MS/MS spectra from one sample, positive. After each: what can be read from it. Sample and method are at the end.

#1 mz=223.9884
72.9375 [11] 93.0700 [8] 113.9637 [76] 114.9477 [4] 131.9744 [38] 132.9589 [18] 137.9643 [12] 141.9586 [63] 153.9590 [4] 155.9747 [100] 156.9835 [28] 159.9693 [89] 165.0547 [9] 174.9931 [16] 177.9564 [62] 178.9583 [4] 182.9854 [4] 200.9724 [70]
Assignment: Likely inorganic or metal-containing ion. (p = 0.80). Elutes at 423 s.

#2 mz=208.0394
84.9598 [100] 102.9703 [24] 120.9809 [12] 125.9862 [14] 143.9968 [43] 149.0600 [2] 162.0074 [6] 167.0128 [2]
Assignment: Probably not a sample metabolite as such: calcium adduct ion, CaC7H10N3O2+. (p = 0.80). Elutes at 424 s.

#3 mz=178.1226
55.9349 [1] 58.0656 [22] [C3H8N+] 69.0140 [1] 88.0215 [12] 91.0544 [12] [C7H7+ (C4H9NO lost)] 106.0132 [2] 119.0492 [47] [C8H7O+ (C3H9N lost)] 128.9508 [7] 132.9581 [2] 146.9617 [6] 155.9752 [8] 178.1227 [100] [C11H16NO+ precursor]
Assignment: C11H16NO+; most likely C11H16NO as [M]+. No structure assigned. A better scan would help confirm this. (p = 0.82). Elutes at 425 s.
Possible structures for C11H16NO [M]+ (probability): (2-formylphenyl)methyl-trimethylazanium, C[N+](C)(C)Cc1ccccc1C=O (0.31) | trimethyl(phenacyl)azanium, C[N+](C)(C)CC(=O)c1ccccc1 (0.12) | (3-formylphenyl)methyl-trimethylazanium, C[N+](C)(C)Cc1cccc(C=O)c1 (0.11) | (4-formylphenyl)methyl-trimethylazanium, C[N+](C)(C)Cc1ccc(C=O)cc1 (0.09) | none of these (0.37)

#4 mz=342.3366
57.0704 [2] 71.0858 [2] 283.2628 [100] [C18H35O2+ (C3H9N lost)] 284.2660 [10] 342.3369 [32] [C21H44NO2+ precursor]
Assignment: Tentatively hexadecanoylcholine, CCCCCCCCCCCCCCCC(=O)OCC[N+](C)(C)C or a related isomer (C21H44NO2, [M]+). Likely class: Organonitrogen compounds. (p = 0.67). Elutes at 425 s.
Possible structures for C21H44NO2 [M]+ (probability): hexadecanoylcholine, CCCCCCCCCCCCCCCC(=O)OCC[N+](C)(C)C (0.67) | none of these (0.33)

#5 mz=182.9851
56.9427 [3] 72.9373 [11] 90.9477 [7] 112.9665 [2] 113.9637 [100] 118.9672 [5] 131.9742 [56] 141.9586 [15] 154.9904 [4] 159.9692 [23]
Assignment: Likely inorganic or metal-containing ion. (p = 0.80). Elutes at 426 s.

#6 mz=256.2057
84.9598 [2] 104.0496 [4] [C7H6N+] 132.0807 [7] [C9H10N+] 140.0683 [5] 146.0967 [2] [C10H12N+] 172.1118 [3] [C12H14N+ (C6H12 lost)] 184.1120 [3] [C13H14N+ (C5H12 lost)] 198.1277 [3] [C14H16N+ (C4H10 lost)] 204.9331 [2] 212.1432 [14] [C15H18N+ (C3H8 lost)] 213.1505 [6] [C15H19N+•] 214.1583 [2] [C15H20N+ (C3H6 lost)] 226.1591 [18] [C16H20N+ (C2H6 lost)] 227.1660 [6] [C16H21N+•] 232.9280 [4] 250.9380 [2] 254.1901 [24] 256.2059 [100] [C18H26N+ precursor]
Assignment: Best ion formula, uncertain: C18H26N+. (p = 0.89). Elutes at 427 s.

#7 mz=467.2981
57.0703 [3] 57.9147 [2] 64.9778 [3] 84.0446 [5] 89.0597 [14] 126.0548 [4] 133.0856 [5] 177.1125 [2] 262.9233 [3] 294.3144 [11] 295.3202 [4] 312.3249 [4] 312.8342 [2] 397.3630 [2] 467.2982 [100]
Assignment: Best ion formula, uncertain: C24H44NaO7+. This ion alone may not settle the call. Elutes at 427 s.

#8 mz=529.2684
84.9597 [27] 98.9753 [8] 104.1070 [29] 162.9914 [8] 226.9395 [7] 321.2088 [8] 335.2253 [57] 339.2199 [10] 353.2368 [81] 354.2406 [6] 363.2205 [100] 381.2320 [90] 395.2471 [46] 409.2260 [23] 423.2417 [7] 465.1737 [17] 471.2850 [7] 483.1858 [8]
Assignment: Precursor loses C6H8O6 to 353.2368. Fragments with one fitting formula: 104.1070 C5H14NO+. Elutes at 428 s.

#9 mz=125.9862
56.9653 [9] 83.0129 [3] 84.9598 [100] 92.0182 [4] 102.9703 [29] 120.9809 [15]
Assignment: Probably not a sample metabolite as such: calcium adduct ion, CaC3H4NO2+. (p = 0.65). Elutes at 429 s.

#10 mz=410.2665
57.0703 [17] [C4H9+] 67.0546 [4] 69.0703 [4] [C5H9+] 71.0858 [13] [C5H11+] 81.0701 [9] [C6H9+] 83.0857 [9] [C6H11+] 85.1013 [9] [C6H13+] 95.0855 [15] [C7H11+] 97.1012 [4] [C7H13+] 98.9841 [14] [H4O4P+] 109.1012 [9] [C8H13+] 123.1168 [4] [C9H15+] 137.1325 [2] 155.0104 [100] [C3H8O5P+] 239.2369 [11] [C16H31O+] 393.2400 [12] [C19H38O6P+ (NH3 lost)]
Assignment: Likely CPA(16:0/0:0), CCCCCCCCCCCCCCCC(=O)OCC1COP(=O)(O)O1 or a close isomer (C19H37O6P, [M+NH4]+). Likely class: Glycerophospholipids. (p = 0.70). Elutes at 429 s.
Possible structures for C19H37O6P [M+NH4]+ (probability): CPA(16:0/0:0), CCCCCCCCCCCCCCCC(=O)OCC1COP(=O)(O)O1 (0.70) | none of these (0.30)

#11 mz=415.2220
57.0703 [1] 69.0337 [1] 71.0858 [1] [C5H11+] 78.8787 [1] 80.9480 [1] 81.0701 [1] [C6H9+] 86.0963 [1] 89.0597 [1] 90.9764 [3] 95.0851 [1] 97.0650 [1] [C6H9O+] 97.1009 [1] 167.0178 [1] 176.9924 [24] [C3H7NaO5P+] 184.0738 [2] 220.9350 [1] 291.9849 [1] 415.2222 [100] [C19H37NaO6P+ precursor]
Assignment: Tentatively CPA(16:0/0:0), CCCCCCCCCCCCCCCC(=O)OCC1COP(=O)(O)O1 or a related isomer (C19H37O6P, [M+Na]+). (p = 0.67). Elutes at 429 s.
Possible structures for C19H37O6P [M+Na]+ (probability): CPA(16:0/0:0), CCCCCCCCCCCCCCCC(=O)OCC1COP(=O)(O)O1 (0.67) | none of these (0.33)

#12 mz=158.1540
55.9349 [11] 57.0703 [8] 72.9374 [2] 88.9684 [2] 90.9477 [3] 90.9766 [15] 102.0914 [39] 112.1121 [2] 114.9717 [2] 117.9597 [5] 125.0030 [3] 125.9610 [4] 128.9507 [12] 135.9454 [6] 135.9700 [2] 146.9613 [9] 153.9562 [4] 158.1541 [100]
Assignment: C9H20NO+; most likely C9H19NO as [M+H]+. No structure assigned. Elutes at 430 s.

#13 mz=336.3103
57.0703 [31] [C4H9+] 71.0858 [28] [C5H11+] 80.9479 [4] 81.0697 [2] 85.1012 [21] [C6H13+] 89.0597 [100] 90.9767 [4] 95.0858 [3] 97.1009 [2] 107.0701 [3] 133.0860 [25] 151.0966 [58] [C6H15O4+] 158.9647 [2] 184.0726 [2] 319.2826 [14]
Assignment: Tentatively Triethylene Glycol Monododecyl Ether, CCCCCCCCCCCCOCCOCCOCCO or a related isomer (C18H38O4, [M+NH4]+). Likely class: Organooxygen compounds. (p = 0.69). Elutes at 431 s.
Possible structures for C18H38O4 [M+NH4]+ (probability): Triethylene Glycol Monododecyl Ether, CCCCCCCCCCCCOCCOCCOCCO (0.69) | 2-[2-[2-(10-methylundecoxy)ethoxy]ethoxy]ethanol, CC(C)CCCCCCCCCOCCOCCOCCO (0.03) | none of these (0.28)

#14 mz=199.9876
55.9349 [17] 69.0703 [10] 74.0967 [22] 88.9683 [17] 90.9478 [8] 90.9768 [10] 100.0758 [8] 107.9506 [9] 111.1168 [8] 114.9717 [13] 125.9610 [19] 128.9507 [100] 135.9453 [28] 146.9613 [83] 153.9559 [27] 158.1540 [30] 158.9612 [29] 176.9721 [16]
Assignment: Likely inorganic or metal-containing ion. (p = 0.80). Elutes at 431 s.

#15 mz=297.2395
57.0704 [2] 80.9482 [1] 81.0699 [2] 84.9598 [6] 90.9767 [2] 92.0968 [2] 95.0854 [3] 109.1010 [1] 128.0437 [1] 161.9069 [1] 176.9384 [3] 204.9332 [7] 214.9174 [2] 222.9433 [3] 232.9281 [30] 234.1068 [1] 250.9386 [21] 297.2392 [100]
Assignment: Likely inorganic or metal-containing ion. (p = 0.80). Elutes at 432 s.

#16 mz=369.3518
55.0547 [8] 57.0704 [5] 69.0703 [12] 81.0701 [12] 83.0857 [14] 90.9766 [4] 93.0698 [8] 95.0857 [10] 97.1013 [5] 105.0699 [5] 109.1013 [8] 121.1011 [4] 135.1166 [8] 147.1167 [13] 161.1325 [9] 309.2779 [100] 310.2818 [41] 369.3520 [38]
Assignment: Ion formula C27H45+; adduct and structure open. Much of the strong signal is not assigned to this ion. Elutes at 432 s.

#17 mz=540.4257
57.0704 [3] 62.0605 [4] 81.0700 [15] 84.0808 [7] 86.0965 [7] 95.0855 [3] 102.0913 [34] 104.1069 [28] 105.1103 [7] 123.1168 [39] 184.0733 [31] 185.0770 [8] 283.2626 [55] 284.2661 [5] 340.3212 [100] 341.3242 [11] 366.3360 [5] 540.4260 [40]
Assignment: Candidate ion formulas, none certain: C31H58NO6+ 0.84. Assuming C31H58NO6+: assigned ions: 366.3360 C23H44NO2+, 340.3212 C21H42NO2+, 283.2626 C18H35O2+, 123.1168 C9H15+, 81.0700 C6H9+. Elutes at 433 s.

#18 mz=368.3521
55.0547 [4] [C4H7+] 67.0544 [2] 69.0702 [9] [C5H9+] 81.0700 [4] 83.0857 [7] [C6H11+] 95.0855 [7] [C7H11+] 97.1010 [4] 109.1009 [3] 147.1166 [2] 309.2781 [100] [C20H37O2+ (C3H9N lost)] 310.2812 [10] 368.3524 [41] [C23H46NO2+ precursor]
Assignment: A weak lead: FA 18:1 ester of choline, C23H46NO2, [M]+. (p = 0.65). Elutes at 434 s.

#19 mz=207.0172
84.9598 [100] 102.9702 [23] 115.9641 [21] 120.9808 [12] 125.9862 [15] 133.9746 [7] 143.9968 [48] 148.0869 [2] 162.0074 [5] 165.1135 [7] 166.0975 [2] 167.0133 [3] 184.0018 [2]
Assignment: Likely inorganic or metal-containing ion. (p = 0.80). Elutes at 436 s.

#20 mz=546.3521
86.0965 [19] [C5H12N+] 104.1070 [100] [C5H14NO+] 105.1103 [3] 146.9818 [24] [C2H5NaO4P+] 341.3038 [4] 473.9592 [3] 477.0520 [3] 487.2791 [45] [C23H45NaO7P+ (C3H9N lost)] 546.3544 [16] [C26H54NNaO7P+ precursor]
Assignment: C26H54NNaO7P+; most likely C26H54NO7P as [M+Na]+. No structure assigned. Likely class: Glycerophospholipids. (p = 0.97). Elutes at 436 s.

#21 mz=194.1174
58.0656 [17] [C3H8N+] 89.0598 [1] 107.0492 [3] [C7H7O+ (C4H9NO lost)] 135.0440 [54] [C8H7O2+ (C3H9N lost)] 136.0475 [2] 194.1176 [100] [C11H16NO2+ precursor]
Assignment: Tentatively (4-carboxyphenyl)methyl-trimethylazanium, C[N+](C)(C)Cc1ccc(C(=O)O)cc1 (C11H16NO2, [M]+). (p = 0.58). Elutes at 437 s.
Possible structures for C11H16NO2 [M]+ (probability): (4-carboxyphenyl)methyl-trimethylazanium, C[N+](C)(C)Cc1ccc(C(=O)O)cc1 (0.58) | (3-carboxyphenyl)methyl-trimethylazanium, C[N+](C)(C)Cc1cccc(C(=O)O)c1 (0.06) | none of these (0.36)

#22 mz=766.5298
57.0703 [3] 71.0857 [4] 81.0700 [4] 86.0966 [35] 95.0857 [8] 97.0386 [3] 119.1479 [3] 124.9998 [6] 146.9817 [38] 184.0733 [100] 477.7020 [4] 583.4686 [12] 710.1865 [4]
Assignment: Fragments with one fitting formula: 95.0857 C7H11+, 86.0966 C5H12N+. Elutes at 438 s.

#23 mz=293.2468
67.0545 [66] [C5H7+] 69.0704 [10] [C5H9+] 79.0546 [8] [C6H7+] 81.0700 [98] [C6H9+] 93.0702 [9] [C7H9+] 95.0855 [100] [C7H11+] 97.0649 [7] [C6H9O+] 107.0852 [6] [C8H11+] 109.1009 [42] [C8H13+] 121.1012 [12] [C9H13+] 123.1168 [24] [C9H15+] 135.1167 [8] [C10H15+] 137.1331 [7] [C10H17+] 151.1127 [7] [C10H15O+] 173.1323 [9] 184.8897 [8] 261.2201 [8] 293.2481 [12] [C19H33O2+ precursor]
Assignment: A weak lead: FA 18:3 methyl ester, C19H32O2, [M+H]+. (p = 0.53). Elutes at 438 s.

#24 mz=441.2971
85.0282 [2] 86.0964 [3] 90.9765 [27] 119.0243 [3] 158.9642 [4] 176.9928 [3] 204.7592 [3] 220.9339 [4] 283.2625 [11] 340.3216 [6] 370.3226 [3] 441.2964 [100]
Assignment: Fragments with one fitting formula: 86.0964 C5H12N+, 85.0282 C4H5O2+. Elutes at 439 s.

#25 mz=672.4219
67.0545 [5] [C5H7+] 86.0965 [58] [C5H12N+] 101.1105 [5] 109.1010 [11] [C8H13+] 146.9817 [48] [C2H5NaO4P+] 184.0733 [98] 187.9805 [5] 238.2102 [6] 489.3543 [100] [C28H50NaO5+] 490.3547 [11] 613.3482 [38] [C30H55NaO9P+ (C3H9N lost)]
Assignment: Best ion formula, uncertain: C33H64NNaO9P+. (p = 0.63). Elutes at 439 s.
